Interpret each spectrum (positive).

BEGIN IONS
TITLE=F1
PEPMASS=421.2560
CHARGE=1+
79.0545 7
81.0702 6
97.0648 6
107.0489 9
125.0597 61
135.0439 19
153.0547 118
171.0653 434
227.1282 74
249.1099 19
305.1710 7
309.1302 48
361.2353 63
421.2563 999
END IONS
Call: No confident match or formula. Observed at 339 s.

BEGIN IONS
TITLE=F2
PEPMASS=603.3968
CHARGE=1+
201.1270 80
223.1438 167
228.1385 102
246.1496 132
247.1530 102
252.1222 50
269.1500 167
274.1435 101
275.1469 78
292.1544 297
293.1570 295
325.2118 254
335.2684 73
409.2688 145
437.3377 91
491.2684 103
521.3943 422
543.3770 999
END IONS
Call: Not annotated. Observed at 341 s.

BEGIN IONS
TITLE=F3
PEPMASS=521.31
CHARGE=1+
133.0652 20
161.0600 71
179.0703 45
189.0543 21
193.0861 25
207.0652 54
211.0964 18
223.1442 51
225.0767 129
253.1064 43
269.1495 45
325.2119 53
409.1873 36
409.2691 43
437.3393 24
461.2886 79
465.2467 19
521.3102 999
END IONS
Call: Unassigned. Observed at 341 s.

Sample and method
Source: Bacillus subtilis
Instrument: Q Exactive
Sample: medium: LB
Title: Bacilus subtilis fungus interaction II
Keywords: B. subtilis, non-targted metabolomics, Microbe-Microbe interaction, Chemical Ecology
